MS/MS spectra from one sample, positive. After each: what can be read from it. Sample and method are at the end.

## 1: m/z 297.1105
95.0496 = 9 C6H7O+
99.0445 = 11 C5H7O2+
107.0495 = 22 C7H7O+
107.0859 = 8 C8H11+
109.0663 = 10
111.0808 = 9 C7H11O+
123.0821 = 8
131.0492 = 17 C9H7O+
132.0574 = 9
133.0649 = 46 C9H9O+
153.0910 = 9
177.0911 = 9 C11H13O2+
181.0496 = 21 C9H9O4+
211.0753 = 16 C14H11O2+ (C4H6O2 lost)
237.0908 = 100 C16H13O2+ (C2H4O2 lost)
238.0943 = 21
279.1059 = 32
279.1416 = 23
Interpretation: Ion formula probably C18H17O4+. Retention time: 157 s.
Possible structures for C18H16O4 [M+H]+ (probability): O=C1CCc2ccc(O)c(c2)Oc2ccc(cc2)C=CCO1 38%; not listed 62%

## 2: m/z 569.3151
159.0802 = 1
181.0494 = 3 C9H9O4+
189.0909 = 6 C12H13O2+
201.0907 = 2
219.1014 = 60 C13H15O3+
220.1048 = 7
249.1119 = 9 C14H17O4+
250.1151 = 1
569.3140 = 100 C24H50NaO13+ precursor
Interpretation: [M+Na]+ of C24H50O13, probably dodecaethylene glycol, OCCOCCOCCOCCOCCOCCOCCOCCOCCOCCOCCOCCO. This ion alone may not settle the call. Retention time: 147 s.

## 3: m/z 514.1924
81.0340 = 2
137.0597 = 30 C8H9O2+
138.0629 = 3
140.0468 = 3
155.0703 = 4 C8H11O3+
181.0495 = 100 C9H9O4+
182.0529 = 12
199.0600 = 8 C9H11O5+
325.0916 = 7 C15H17O8+
343.1022 = 4 C15H19O9+
Interpretation: Tentatively COc1cc(CO)ccc1OC1OC(COC(=O)c2cc(OC)c(O)c(OC)c2)C(O)C(O)C1O or a related isomer (C23H28O12, [M+NH4]+). Class: Tannins. Retention time: 152 s.
Possible structures for C23H28O12 [M+NH4]+ (probability): COc1cc(CO)ccc1OC1OC(COC(=O)c2cc(OC)c(O)c(OC)c2)C(O)C(O)C1O 58%; not listed 42%

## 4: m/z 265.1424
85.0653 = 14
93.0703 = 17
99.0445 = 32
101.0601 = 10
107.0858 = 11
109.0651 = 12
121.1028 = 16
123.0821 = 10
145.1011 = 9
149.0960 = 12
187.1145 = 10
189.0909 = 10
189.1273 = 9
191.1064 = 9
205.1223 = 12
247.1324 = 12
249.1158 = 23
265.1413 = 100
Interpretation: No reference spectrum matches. No formula scored well. Precursor loses H2O to 247.1324, C2H4O2 to 205.1223. By mass alone: 149.0960 C10H13O+, 145.1011 C11H13+, 109.0651 C7H9O+, 107.0858 C8H11+, 101.0601 C5H9O2+, 99.0445 C5H7O2+, 93.0703 C7H9+, 85.0653 C5H9O+. Retention time: 147 s.

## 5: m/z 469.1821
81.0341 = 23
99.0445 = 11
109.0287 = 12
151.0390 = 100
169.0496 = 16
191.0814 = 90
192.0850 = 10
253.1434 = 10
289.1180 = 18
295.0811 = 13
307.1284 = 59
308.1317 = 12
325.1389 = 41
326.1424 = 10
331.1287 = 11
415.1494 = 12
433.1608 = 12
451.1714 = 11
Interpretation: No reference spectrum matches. Formula candidates: C22H33N2O5S2+ (100% of fragment height). Precursor loses 2 H2O to 433.1608, 3 H2O to 415.1494, C6H10O5 to 307.1284, C6H12O6 to 289.1180. By mass alone: 109.0287 C6H5O2+, 99.0445 C5H7O2+, 81.0341 C5H5O+. Retention time: 153 s.

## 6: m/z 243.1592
81.0704 = 19 C6H9+
85.0653 = 26 C5H9O+
97.1016 = 20 C7H13+
99.0444 = 41 C5H7O2+
101.0601 = 34 C5H9O2+
107.0858 = 49 C8H11+
109.0651 = 20 C7H9O+
123.0806 = 27
125.0962 = 61
143.1066 = 46 C8H15O2+
147.0803 = 19 C10H11O+ (C3H12O3 lost)
161.0960 = 29 C11H13O+ (C2H10O3 lost)
165.0909 = 18 C10H13O2+ (C3H10O2 lost)
179.1065 = 42 C11H15O2+ (C2H8O2 lost)
183.1015 = 58 C10H15O3+ (C3H8O lost)
207.1015 = 100
207.1367 = 18
208.1047 = 16
Interpretation: Ion C13H23O4+, likely [M+H]+ of C13H22O4; structure open. Retention time: 150 s.

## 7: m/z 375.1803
109.1015 = 27 C8H13+
110.1048 = 15
119.0858 = 14 C9H11+
135.1168 = 31 C10H15+
136.1202 = 29
137.0597 = 100 C8H9O2+
151.0754 = 15 C9H11O2+
163.0752 = 36 C10H11O2+
167.0702 = 50 C9H11O3+
175.1480 = 13 C13H19+
176.1514 = 18
177.0909 = 73 C11H13O2+
181.0495 = 18 C9H9O4+
193.0858 = 42 C11H13O3+
193.1584 = 15 C13H21O+
194.1620 = 23
212.1726 = 16
260.1504 = 19
Interpretation: Ion C21H27O6+, likely [M+H]+ of C21H26O6; structure open. Retention time: 156 s.
Possible structures (probability): Hexahydrocurcumin, COc1cc(CCC(=O)CC(O)CCc2ccc(O)c(OC)c2)ccc1O as [M+H]+ 37%; C=CCc1cc(OC)c(OC(C)C(O)c2ccc(O)c(OC)c2)c(OC)c1 as [M+H]+ 7%; COc1cc(CC(CO)C(CO)Cc2cc(OC)c(O)c(OC)c2)ccc1O as [M+H-H2O]+ 6%; not listed 50%

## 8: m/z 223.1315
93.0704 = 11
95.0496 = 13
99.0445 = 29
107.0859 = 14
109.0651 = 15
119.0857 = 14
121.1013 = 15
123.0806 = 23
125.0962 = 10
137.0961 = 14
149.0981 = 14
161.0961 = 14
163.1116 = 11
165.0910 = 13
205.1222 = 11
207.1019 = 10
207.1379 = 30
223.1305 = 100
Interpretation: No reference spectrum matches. No formula scored well. Precursor loses H2O to 205.1222, C2H4O2 to 163.1116. By mass alone: 137.0961 C9H13O+, 121.1013 C9H13+, 119.0857 C9H11+, 109.0651 C7H9O+, 107.0859 C8H11+, 99.0445 C5H7O2+, 95.0496 C6H7O+, 93.0704 C7H9+. Retention time: 156 s.

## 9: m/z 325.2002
103.0546 = 5 C8H7+
105.0701 = 4
109.0651 = 5 C7H9O+
121.0649 = 7 C8H9O+
123.0806 = 4
131.0492 = 15 C9H7O+
133.0648 = 40 C9H9O+
135.0804 = 10
137.0597 = 100 C8H9O2+
145.0647 = 8 C10H9O+
147.0804 = 4
151.0753 = 18 C9H11O2+
163.0752 = 76 C10H11O2+
175.0753 = 4 C11H11O2+
181.0494 = 19 C9H9O4+
263.1062 = 6
295.1325 = 15
325.1971 = 10
Interpretation: Ion formula probably C18H29O5+. This scan alone may not settle the call. Retention time: 157 s.

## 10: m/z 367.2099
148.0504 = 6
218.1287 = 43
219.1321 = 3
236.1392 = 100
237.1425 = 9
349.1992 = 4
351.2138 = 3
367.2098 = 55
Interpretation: Tentatively delta14-9-PhytoF, CCC(O)C=CC(O)C1CC(O)C(CCCCCCCC(=O)O)O1 or a related isomer (C18H32O6, [M+Na]+). This scan alone may not settle the call. Retention time: 148 s.
Possible structures for C18H32O6 [M+Na]+ (probability): delta14-9-PhytoF, CCC(O)C=CC(O)C1CC(O)C(CCCCCCCC(=O)O)O1 12%; delta10-13-PhytoF, CCC1OC(C(O)C=CC(O)CCCCCCCC(=O)O)CC1O 5%; delta14-10-PhytoF, CCC(O)C=CC1OC(C(O)CCCCCCCC(=O)O)CC1O 5%; FA 18:2+4O, CCC(O)C1CC(O)C(C=CC(O)CCCCCCCC(=O)O)O1 5%; CCC(O)C1CC(O)C(CC=CCC(O)CCCCCC(=O)O)O1 4%; not listed 69%

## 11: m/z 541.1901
85.0289 = 2
151.0753 = 4
155.0703 = 3
181.0494 = 100 C9H9O4+
181.0883 = 3
182.0529 = 11
189.0938 = 3
199.0598 = 4 C9H11O5+
209.0806 = 4 C11H13O4+
219.1014 = 19 C13H15O3+
220.1049 = 5
223.0999 = 4
261.1119 = 3
287.1275 = 2
289.1065 = 6 C16H17O5+
307.1177 = 3
325.0913 = 3
331.1541 = 3
Interpretation: Ion C23H34NaO13+, likely [M+Na]+ of C23H34O13; structure open. This scan alone may not settle the call. Retention time: 149 s.

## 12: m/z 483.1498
81.0341 = 2
85.0289 = 3
97.0289 = 2
137.0597 = 6 C8H9O2+
140.0467 = 4
151.0389 = 15 C8H7O3+
153.1273 = 8 C10H17O+
155.0701 = 3
169.0494 = 2
171.0650 = 2
181.0494 = 100 C9H9O4+
182.0528 = 12
199.0597 = 3
203.0701 = 3
207.0649 = 2
231.0649 = 10 C13H11O4+
325.0915 = 3
Interpretation: Tentatively 4-Hydroxy-2-methoxyphenol 1-O-(6-O-syringoyl)glucoside, COc1cc(O)ccc1OC1OC(COC(=O)c2cc(OC)c(O)c(OC)c2)C(O)C(O)C1O or a related isomer (C22H26O12, [M+H]+). Retention time: 154 s.
Possible structures for C22H26O12 [M+H]+ (probability): COc1cc(OC2OC(COC(=O)c3cc(OC)c(O)c(OC)c3)C(O)C(O)C2O)ccc1O 13%; 4-Hydroxy-2-methoxyphenol 1-O-(6-O-syringoyl)glucoside, COc1cc(O)ccc1OC1OC(COC(=O)c2cc(OC)c(O)c(OC)c2)C(O)C(O)C1O 7%; not listed 80%

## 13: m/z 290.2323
95.0860 = 24 C7H11+
99.0445 = 45 C5H7O2+
107.0858 = 25 C8H11+
109.0651 = 30 C7H9O+
109.1015 = 34 C8H13+
119.0857 = 23 C9H11+
123.0441 = 31 C7H7O2+
123.0806 = 34
125.0962 = 24
127.1118 = 38 C8H15O+
133.1013 = 30 C10H13+
137.0597 = 83 C8H9O2+
139.0389 = 56
151.1116 = 25 C10H15O+
174.9688 = 35
191.1459 = 32
209.1535 = 85 C13H21O2+ (C2H11NO2 lost)
227.1637 = 100 C13H23O3+ (C2H9NO lost)
Interpretation: Ion C15H32NO4+, likely [M+NH4]+ of C15H28O4; structure open. This scan alone may not settle the call. Retention time: 160 s.

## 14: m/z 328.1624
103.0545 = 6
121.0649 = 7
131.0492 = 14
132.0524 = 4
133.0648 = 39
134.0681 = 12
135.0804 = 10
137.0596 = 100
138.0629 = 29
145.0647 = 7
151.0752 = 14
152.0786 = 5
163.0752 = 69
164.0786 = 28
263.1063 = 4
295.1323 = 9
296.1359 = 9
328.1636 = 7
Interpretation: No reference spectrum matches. No formula scored well. By mass alone: 121.0649 C8H9O+, 103.0545 C8H7+. Retention time: 159 s.

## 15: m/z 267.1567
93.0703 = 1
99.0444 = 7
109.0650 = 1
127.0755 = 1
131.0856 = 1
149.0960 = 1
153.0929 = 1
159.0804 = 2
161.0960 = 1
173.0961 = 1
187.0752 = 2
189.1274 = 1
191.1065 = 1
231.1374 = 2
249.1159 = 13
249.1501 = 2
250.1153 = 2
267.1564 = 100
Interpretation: The ion is C13H24NaO4+. This ion alone may not settle the call. Retention time: 153 s.

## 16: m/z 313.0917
81.0340 = 6 C5H5O+
125.0598 = 6 C7H9O2+
149.0597 = 10 C9H9O2+
151.0389 = 100 C8H7O3+
152.0423 = 11
169.0494 = 7 C8H9O4+
209.1202 = 4
211.0752 = 26
225.0909 = 10
235.0751 = 5
237.0908 = 20
249.0905 = 7
251.1064 = 4
259.1116 = 6
277.1218 = 14
279.1377 = 11
295.0811 = 7 C14H15O7+ (H2O lost)
295.1376 = 7
Interpretation: Ion formula probably C14H17O8+. Retention time: 146 s.

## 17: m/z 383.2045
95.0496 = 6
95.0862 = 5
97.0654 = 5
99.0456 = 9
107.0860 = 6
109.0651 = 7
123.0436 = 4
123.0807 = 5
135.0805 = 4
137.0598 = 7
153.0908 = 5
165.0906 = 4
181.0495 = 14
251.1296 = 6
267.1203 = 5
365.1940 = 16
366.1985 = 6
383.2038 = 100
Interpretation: Ion formula probably C18H32NaO7+. Retention time: 157 s.

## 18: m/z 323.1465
89.0603 = 4 C4H9O2+
95.0495 = 6 C6H7O+
95.0859 = 4 C7H11+
99.0455 = 10
107.0871 = 6
109.0650 = 7 C7H9O+
123.0805 = 7
125.0962 = 6
133.0860 = 5 C6H13O3+
135.0821 = 5
149.0960 = 5 C10H13O+
153.0909 = 5 C9H13O2+
165.0911 = 4 C10H13O2+
181.0495 = 13 C9H9O4+
305.1360 = 19 C15H22NaO5+ (H2O lost)
306.1443 = 4 C15H23NaO5+•
307.1623 = 5
323.1467 = 100 C15H24NaO6+ precursor
Interpretation: Ion C15H24NaO6+, likely [M+Na]+ of C15H24O6; structure open. Retention time: 148 s.

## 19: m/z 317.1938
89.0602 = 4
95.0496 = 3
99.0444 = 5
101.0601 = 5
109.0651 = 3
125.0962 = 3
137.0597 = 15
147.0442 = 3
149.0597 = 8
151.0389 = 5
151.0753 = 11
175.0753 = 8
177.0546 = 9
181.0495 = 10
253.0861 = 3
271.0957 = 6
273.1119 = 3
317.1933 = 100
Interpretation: Ion formula probably C14H30NaO6+. This ion alone may not settle the call. Retention time: 156 s.

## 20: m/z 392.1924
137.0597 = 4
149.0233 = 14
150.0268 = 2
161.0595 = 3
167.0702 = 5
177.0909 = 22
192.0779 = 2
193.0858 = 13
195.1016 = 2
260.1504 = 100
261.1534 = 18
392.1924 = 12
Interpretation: Reads as magnesium adduct ion (MgC16H33N2O5Cl+). Retention time: 154 s.

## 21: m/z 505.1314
85.0298 = 1
89.0602 = 4 C4H9O2+
133.0876 = 4
133.1028 = 2
134.1045 = 2
137.0978 = 1
162.0288 = 4 C7H7NaO3+•
177.1660 = 1
181.0495 = 13 C9H9O4+
182.0527 = 1
191.1456 = 2
192.1464 = 1
209.1535 = 2 C13H21O2+
210.1568 = 2
220.0373 = 1
267.1568 = 1
365.0833 = 3 C15H18NaO9+
505.1314 = 100 C22H26NaO12+ precursor
Interpretation: Tentatively COc1cc(OC2OC(COC(=O)c3cc(OC)c(O)c(OC)c3)C(O)C(O)C2O)ccc1O or a related isomer (C22H26O12, [M+Na]+). This scan alone may not settle the call. Retention time: 153 s.
Possible structures for C22H26O12 [M+Na]+ (probability): 4-Hydroxy-2-methoxyphenol 1-O-(6-O-syringoyl)glucoside, COc1cc(O)ccc1OC1OC(COC(=O)c2cc(OC)c(O)c(OC)c2)C(O)C(O)C1O 6%; COc1cc(OC2OC(COC(=O)c3cc(OC)c(O)c(OC)c3)C(O)C(O)C2O)ccc1O 5%; not listed 89%

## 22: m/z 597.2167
107.0507 = 13
167.0702 = 100 C9H11O3+
168.0736 = 10
181.0494 = 66 C9H9O4+
182.0531 = 7
187.0780 = 8
201.0545 = 6 C12H9O3+
219.0651 = 6 C12H11O4+
221.0805 = 10 C12H13O4+
233.0806 = 45 C13H13O4+
234.0847 = 6
235.0961 = 15 C13H15O4+
251.0956 = 11
263.0912 = 11 C14H15O5+
387.1440 = 7 C21H23O7+
399.1443 = 8 C22H23O7+
417.1540 = 48 C22H25O8+
418.1574 = 13
Interpretation: Tentatively COc1cc(C(=O)C2COC(c3cc(OC)c(OC4OC(CO)C(O)C(O)C4O)c(OC)c3)C2CO)cc(OC)c1O or a related isomer (C28H36O14, [M+H]+). Class: Lignan glycosides. Retention time: 157 s.

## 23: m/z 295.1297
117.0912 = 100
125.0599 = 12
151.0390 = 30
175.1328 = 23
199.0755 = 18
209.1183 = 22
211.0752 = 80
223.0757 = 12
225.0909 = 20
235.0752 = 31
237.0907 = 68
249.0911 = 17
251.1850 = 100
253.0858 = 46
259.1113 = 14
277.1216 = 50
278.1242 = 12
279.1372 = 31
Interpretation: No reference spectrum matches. No formula scored well. By mass alone: 125.0599 C7H9O2+, 117.0912 C6H13O2+. Retention time: 147 s.

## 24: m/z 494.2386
99.0808 = 3
133.0649 = 4 C9H9O+
181.0496 = 8 C9H9O4+
211.0751 = 11 C14H11O2+
221.0954 = 3
223.0755 = 13 C15H11O2+
223.1107 = 7
225.0912 = 4
237.0908 = 36 C16H13O2+
238.0948 = 9
251.1059 = 7 C17H15O2+
251.1429 = 6 C18H19O+
261.1273 = 24 C19H17O+
262.1309 = 6
279.1377 = 100
280.1410 = 26
297.1483 = 58 C19H21O3+
298.1516 = 15
Interpretation: The ion is C25H36NO9+. Retention time: 151 s.

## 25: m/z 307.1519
85.0290 = 11 C4H5O2+
95.0496 = 8 C6H7O+
95.0860 = 6 C7H11+
99.0445 = 18 C5H7O2+
103.0394 = 9 C4H7O3+
107.0859 = 8 C8H11+
109.0651 = 10 C7H9O+
109.1017 = 7 C8H13+
123.0806 = 10
125.0962 = 8
127.0391 = 13 C6H7O3+
149.0982 = 7
163.1120 = 7 C11H15O+
165.0934 = 6
181.0495 = 38 C9H9O4+
249.1096 = 21 C12H18NaO4+ (C3H6O lost)
289.1466 = 7
307.1513 = 100 C15H24NaO5+ precursor
Interpretation: Ion C15H24NaO5+, likely [M+Na]+ of C15H24O5; structure open. Retention time: 156 s.

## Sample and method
Listed for the study as a whole: Homo sapiens, environmental samples
Acquired on: Orbitrap (Q-Exactive)
Preparation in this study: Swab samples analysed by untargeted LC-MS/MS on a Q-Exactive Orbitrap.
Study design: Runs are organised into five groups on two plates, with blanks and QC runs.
Material: swab
